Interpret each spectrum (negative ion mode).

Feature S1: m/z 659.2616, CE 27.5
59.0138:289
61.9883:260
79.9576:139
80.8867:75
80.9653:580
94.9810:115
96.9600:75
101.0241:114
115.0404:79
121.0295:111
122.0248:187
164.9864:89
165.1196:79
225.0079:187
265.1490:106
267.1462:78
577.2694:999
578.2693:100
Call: Low-mass fragments fit 115.0404 C5H7O3-, 101.0241 C4H5O3-, 59.0138 C2H3O2-.

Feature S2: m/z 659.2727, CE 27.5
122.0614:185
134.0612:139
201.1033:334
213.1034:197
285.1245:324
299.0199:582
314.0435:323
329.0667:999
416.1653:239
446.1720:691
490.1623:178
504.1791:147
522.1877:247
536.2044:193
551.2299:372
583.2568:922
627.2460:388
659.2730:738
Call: Tentative composition C35H39N4O9-.
Peaks:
122.0614 C7H8NO-
134.0612 C8H8NO-
201.1033 C12H13N2O-
213.1034 C13H13N2O-
285.1245 C16H17N2O3-
314.0435 C16H10O7-•
329.0667 C17H13O7-
416.1653 C29H22NO2-
446.1720 C25H24N3O5-
490.1623 C26H24N3O7- (loss of C9H15NO2)
504.1791 C27H26N3O7- (loss of C8H13NO2)
522.1877 C27H28N3O8- (loss of C8H11NO)
536.2044 C28H30N3O8- (loss of C7H9NO)
583.2568 C33H35N4O6- (loss of C2H4O3)
627.2460 C34H35N4O8- (loss of CH4O)
659.2730 C35H39N4O9- precursor

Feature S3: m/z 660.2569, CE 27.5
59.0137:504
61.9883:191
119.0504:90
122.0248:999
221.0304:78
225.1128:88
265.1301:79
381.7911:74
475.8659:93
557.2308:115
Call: Low-mass fragments fit 59.0137 C2H3O2-. Candidate ion formulas, none certain: C33H43NO11P- (score 0.14, explains 86%).

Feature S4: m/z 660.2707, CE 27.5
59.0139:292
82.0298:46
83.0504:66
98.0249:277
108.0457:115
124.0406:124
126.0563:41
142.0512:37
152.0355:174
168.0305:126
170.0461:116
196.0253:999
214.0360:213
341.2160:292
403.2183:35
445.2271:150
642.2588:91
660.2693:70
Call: Low-mass fragments fit 170.0461 C7H8NO4-, 124.0406 C6H6NO2-, 108.0457 C6H6NO-, 98.0249 C4H4NO2-, 83.0504 C5H7O-, 59.0139 C2H3O2-. Candidate ion formulas, none certain: C39H38N3O7- (score 0.15, explains 96%).

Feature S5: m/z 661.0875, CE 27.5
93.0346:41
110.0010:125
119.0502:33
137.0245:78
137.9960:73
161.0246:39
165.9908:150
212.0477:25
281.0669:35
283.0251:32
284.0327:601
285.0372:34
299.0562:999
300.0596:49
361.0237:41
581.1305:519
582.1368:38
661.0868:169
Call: Tentative composition C29H25O16S-.
Peaks:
93.0346 C6H5O-
137.0245 C7H5O3-
284.0327 C15H8O6-•
299.0562 C16H11O6-
361.0237 C13H13O10S-
581.1305 C29H25O13- (loss of SO3)
661.0868 C29H25O16S- precursor

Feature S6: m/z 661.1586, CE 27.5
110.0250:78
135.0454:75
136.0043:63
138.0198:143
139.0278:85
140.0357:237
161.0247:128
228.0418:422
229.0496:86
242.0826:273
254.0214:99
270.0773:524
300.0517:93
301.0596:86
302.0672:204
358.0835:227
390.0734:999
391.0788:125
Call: Low-mass fragments fit 140.0357 C6H6NO3-, 110.0250 C5H4NO2-.

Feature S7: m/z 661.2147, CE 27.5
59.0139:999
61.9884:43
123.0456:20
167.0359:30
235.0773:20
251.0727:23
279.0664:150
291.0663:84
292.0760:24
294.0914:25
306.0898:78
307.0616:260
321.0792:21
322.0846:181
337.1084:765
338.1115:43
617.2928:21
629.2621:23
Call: Tentative composition C32H37O15-.
Peaks:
59.0139 C2H3O2-
279.0664 C17H11O4-
291.0663 C18H11O4-
307.0616 C18H11O5-
322.0846 C19H14O5-•
337.1084 C20H17O5-

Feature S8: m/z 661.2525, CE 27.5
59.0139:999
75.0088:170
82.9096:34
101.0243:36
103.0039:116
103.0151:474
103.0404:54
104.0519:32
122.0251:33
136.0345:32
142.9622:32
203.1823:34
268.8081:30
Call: Low-mass fragments fit 103.0404 C4H7O3-, 103.0039 C3H3O4-, 75.0088 C2H3O3-, 59.0139 C2H3O2-.

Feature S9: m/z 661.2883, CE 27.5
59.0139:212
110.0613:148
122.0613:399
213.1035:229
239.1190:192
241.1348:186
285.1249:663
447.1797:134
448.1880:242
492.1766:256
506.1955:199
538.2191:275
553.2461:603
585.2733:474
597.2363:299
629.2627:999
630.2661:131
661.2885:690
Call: Ion C35H41N4O9-, likely [M-H]- of C35H42N4O9; structure open.
Peaks:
59.0139 C2H3O2-
110.0613 C6H8NO-
122.0613 C7H8NO-
213.1035 C13H13N2O-
239.1190 C15H15N2O-
241.1348 C15H17N2O-
285.1249 C16H17N2O3-
447.1797 C25H25N3O5-•
448.1880 C25H26N3O5-
492.1766 C26H26N3O7- (loss of C9H15NO2)
538.2191 C28H32N3O8- (loss of C7H9NO)
585.2733 C33H37N4O6- (loss of C2H4O3)
597.2363 C33H33N4O7- (loss of C2H8O2)
629.2627 C34H37N4O8- (loss of CH4O)
661.2885 C35H41N4O9- precursor

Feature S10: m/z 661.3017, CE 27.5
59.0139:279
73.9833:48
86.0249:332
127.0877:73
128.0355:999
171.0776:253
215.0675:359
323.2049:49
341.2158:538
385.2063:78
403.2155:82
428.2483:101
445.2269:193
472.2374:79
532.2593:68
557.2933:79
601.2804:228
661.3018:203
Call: Mass differences fit C2H4O2 to 601.2804. Low-mass fragments fit 171.0776 C7H11N2O3-, 128.0355 C5H6NO3-, 127.0877 C6H11N2O-, 86.0249 C3H4NO2-, 59.0139 C2H3O2-.

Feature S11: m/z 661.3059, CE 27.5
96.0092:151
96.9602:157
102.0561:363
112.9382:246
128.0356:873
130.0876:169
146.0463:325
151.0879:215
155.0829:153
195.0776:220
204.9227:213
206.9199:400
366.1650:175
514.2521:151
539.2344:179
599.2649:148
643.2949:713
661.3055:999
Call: Mass differences fit H2O to 643.2949. Low-mass fragments fit 155.0829 C7H11N2O2-, 151.0879 C8H11N2O-, 146.0463 C5H8NO4-, 130.0876 C6H12NO2-, 128.0356 C5H6NO3-, 102.0561 C4H8NO2-, 96.0092 C4H2NO2-.

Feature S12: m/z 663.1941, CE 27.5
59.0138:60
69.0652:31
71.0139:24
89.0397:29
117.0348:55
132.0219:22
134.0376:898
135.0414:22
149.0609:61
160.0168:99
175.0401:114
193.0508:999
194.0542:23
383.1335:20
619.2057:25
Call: Low-mass fragments fit 59.0138 C2H3O2-. Candidate ion formulas, none certain: C32H31N4O12- (score 0.10, explains 97%).

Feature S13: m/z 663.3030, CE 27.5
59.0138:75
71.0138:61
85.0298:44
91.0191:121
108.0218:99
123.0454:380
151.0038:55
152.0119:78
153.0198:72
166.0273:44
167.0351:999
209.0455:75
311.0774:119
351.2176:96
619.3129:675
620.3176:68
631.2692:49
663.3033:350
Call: Tentative composition C34H47O13-.
Peaks:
59.0138 C2H3O2-
71.0138 C3H3O2-
85.0298 C4H5O2-
123.0454 C7H7O2-
153.0198 C7H5O4-
167.0351 C8H7O4-
209.0455 C10H9O5-
311.0774 C14H15O8-
351.2176 C20H31O5-
619.3129 C33H47O11- (loss of CO2)
663.3033 C34H47O13- precursor

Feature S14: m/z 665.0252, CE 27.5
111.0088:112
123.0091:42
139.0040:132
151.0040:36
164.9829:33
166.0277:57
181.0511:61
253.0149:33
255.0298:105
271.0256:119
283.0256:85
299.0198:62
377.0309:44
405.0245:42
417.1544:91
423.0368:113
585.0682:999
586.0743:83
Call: Tentative composition C30H17O16S-.
Peaks:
111.0088 C5H3O3-
423.0368 C21H11O10-
585.0682 C30H17O13- (loss of SO3)

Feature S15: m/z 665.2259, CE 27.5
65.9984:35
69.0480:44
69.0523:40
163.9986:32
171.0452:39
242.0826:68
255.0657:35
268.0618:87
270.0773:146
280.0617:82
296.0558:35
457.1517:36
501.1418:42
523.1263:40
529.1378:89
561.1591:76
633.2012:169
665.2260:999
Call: Mass differences fit CH4O to 633.2012.

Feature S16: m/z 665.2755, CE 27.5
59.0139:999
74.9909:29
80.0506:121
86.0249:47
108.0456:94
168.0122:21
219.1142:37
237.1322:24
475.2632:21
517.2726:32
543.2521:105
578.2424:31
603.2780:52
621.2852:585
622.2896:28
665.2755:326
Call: Mass differences fit CO2 to 621.2852. Low-mass fragments fit 108.0456 C6H6NO-, 80.0506 C5H6N-, 59.0139 C2H3O2-. Candidate ion formulas, none certain: C32H45N2O11S- (score 0.30, explains 92%).

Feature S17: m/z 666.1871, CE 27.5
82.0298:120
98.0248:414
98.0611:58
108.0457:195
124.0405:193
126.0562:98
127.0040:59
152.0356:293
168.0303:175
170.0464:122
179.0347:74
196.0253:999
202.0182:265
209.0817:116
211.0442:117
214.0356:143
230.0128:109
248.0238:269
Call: Candidate ion formulas, none certain: C30H36NO14S- (score 0.74, explains 100%). If right, neutral C30H37NO14S, [M-H]-. Assuming C30H36NO14S-: fragments: 248.0238 C8H10NO6S-, 230.0128 C8H8NO5S-, 214.0356 C8H8NO6-, 211.0442 C10H11O3S-, 209.0817 C11H13O4-, 202.0182 C7H8NO4S-, 196.0253 C8H6NO5-, 179.0347 C9H7O4-, 170.0464 C7H8NO4-, 168.0303 C7H6NO4-, 152.0356 C7H6NO3-, 127.0040 C5H3O4-, 126.0562 C6H8NO2-, 124.0405 C6H6NO2-, 108.0457 C6H6NO-, 98.0611 C5H8NO-, 98.0248 C4H4NO2-, 82.0298 C4H4NO-.

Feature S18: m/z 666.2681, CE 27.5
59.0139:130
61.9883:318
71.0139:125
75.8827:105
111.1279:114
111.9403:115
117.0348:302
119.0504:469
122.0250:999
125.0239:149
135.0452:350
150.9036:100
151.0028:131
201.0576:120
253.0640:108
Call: Low-mass fragments fit 71.0139 C3H3O2-, 59.0139 C2H3O2-.

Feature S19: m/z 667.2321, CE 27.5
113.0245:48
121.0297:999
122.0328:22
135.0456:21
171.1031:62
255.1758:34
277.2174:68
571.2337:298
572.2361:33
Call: Candidate ion formulas, none certain: C35H40O11P- (score 0.51, explains 81%). If right, neutral C35H41O11P, [M-H]-. Assuming C35H40O11P-: assigned ions: 571.2337 C34H35O8-, 277.2174 C18H29O2-, 171.1031 C9H15O3-, 121.0297 C7H5O2-, 113.0245 C5H5O3-.

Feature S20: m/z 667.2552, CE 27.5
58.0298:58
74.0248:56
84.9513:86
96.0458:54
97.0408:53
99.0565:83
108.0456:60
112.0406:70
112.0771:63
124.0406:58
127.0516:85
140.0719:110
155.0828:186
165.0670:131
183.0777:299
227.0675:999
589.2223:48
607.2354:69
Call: Low-mass fragments fit 155.0828 C7H11N2O2-, 140.0719 C7H10NO2-, 127.0516 C5H7N2O2-, 124.0406 C6H6NO2-, 112.0771 C6H10NO-, 112.0406 C5H6NO2-, 108.0456 C6H6NO-, 99.0565 C4H7N2O-, 97.0408 C4H5N2O-, 96.0458 C5H6NO-, 74.0248 C2H4NO2-, 58.0298 C2H4NO-. Candidate ion formulas, none certain: C27H43N2O17- (score 0.17, explains 92%).

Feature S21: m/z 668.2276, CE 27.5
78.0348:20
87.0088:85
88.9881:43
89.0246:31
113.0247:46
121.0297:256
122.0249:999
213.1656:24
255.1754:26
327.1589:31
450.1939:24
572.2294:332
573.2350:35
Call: Low-mass fragments fit 87.0088 C3H3O3-. Candidate ion formulas, none certain: C34H39NO11P- (score 0.14, explains 97%).

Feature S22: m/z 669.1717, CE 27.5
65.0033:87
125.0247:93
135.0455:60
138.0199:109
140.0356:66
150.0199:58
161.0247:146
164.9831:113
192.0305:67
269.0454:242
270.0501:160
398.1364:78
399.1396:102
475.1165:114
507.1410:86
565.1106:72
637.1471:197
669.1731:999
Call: Mass differences fit CH4O to 637.1471. Low-mass fragments fit 140.0356 C6H6NO3-, 125.0247 C6H5O3-.

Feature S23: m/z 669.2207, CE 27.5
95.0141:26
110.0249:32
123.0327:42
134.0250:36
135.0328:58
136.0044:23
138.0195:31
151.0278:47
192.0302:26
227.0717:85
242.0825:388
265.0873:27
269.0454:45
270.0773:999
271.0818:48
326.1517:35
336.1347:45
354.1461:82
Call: Candidate ion formulas, none certain: C35H33N4O10- (score 0.11, explains 100%).

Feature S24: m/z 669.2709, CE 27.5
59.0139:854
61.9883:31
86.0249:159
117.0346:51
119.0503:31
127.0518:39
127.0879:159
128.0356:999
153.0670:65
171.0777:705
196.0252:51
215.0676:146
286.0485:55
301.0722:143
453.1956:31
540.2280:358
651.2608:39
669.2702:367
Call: Mass differences fit C5H7NO3 to 540.2280. Low-mass fragments fit 171.0777 C7H11N2O3-, 153.0670 C7H9N2O2-, 128.0356 C5H6NO3-, 127.0879 C6H11N2O-, 86.0249 C3H4NO2-, 59.0139 C2H3O2-. Candidate ion formulas, none certain: C27H45N2O17- (score 0.29, explains 100%).

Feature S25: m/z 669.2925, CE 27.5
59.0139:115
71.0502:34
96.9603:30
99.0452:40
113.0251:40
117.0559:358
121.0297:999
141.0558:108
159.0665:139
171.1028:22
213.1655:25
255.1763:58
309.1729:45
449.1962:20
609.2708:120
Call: Tentative composition C36H45O12-.
Peaks:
59.0139 C2H3O2-
99.0452 C5H7O2-
113.0251 C5H5O3-
117.0559 C5H9O3-
121.0297 C7H5O2-
141.0558 C7H9O3-
159.0665 C7H11O4-
255.1763 C18H23O-
609.2708 C34H41O10- (loss of C2H4O2)

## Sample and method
Organism listed for the study: Scutellaria barbata
MS platform: Q Exactive
Study: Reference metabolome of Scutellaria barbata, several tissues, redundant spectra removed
